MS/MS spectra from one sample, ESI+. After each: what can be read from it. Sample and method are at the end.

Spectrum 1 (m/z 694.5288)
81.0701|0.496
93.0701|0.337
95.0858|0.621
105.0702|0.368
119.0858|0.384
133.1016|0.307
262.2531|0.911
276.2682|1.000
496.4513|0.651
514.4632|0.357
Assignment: A weak lead: HexCer 34:4;O2, C40H71NO8, [M+H]+. Estimated probability 0.63. Elutes at 864 s.
Fragment ions: m/z 81.0701 C6H9+; m/z 93.0701 C7H9+; m/z 95.0858 C7H11+; m/z 105.0702 C8H9+; m/z 119.0858 C9H11+; m/z 133.1016 C10H13+; m/z 262.2531 C18H32N+; m/z 276.2682 C19H34N+; m/z 496.4513 C34H58NO+; m/z 514.4632 C34H60NO2+

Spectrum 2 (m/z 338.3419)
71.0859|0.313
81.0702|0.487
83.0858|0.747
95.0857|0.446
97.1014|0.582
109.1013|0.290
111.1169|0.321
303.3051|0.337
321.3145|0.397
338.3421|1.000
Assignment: Ion C22H44NO+, likely [M+H]+ of C22H43NO; structure open. Class: Fatty Acyls. Estimated probability 0.97. Elutes at 867 s.
Fragment ions: m/z 71.0859 C5H11+; m/z 81.0702 C6H9+; m/z 83.0858 C6H11+; m/z 95.0857 C7H11+; m/z 97.1014 C7H13+; m/z 109.1013 C8H13+; m/z 111.1169 C8H15+; m/z 303.3051 C22H39+; m/z 321.3145 C22H41O+; m/z 338.3421 C22H44NO+ precursor

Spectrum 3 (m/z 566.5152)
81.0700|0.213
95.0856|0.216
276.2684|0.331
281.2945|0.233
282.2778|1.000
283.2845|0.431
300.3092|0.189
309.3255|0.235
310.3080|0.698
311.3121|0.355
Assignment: Best ion formula, uncertain: C35H68NO4+. Elutes at 868 s.

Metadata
Organism or sample type: Solanum lycopersicum
Mass spectrometer: Q Exactive
Extract: methanol-water (1:1)
Method: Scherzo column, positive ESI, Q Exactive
Material: Roots
Project: Tomato Endophyte Positive Mode
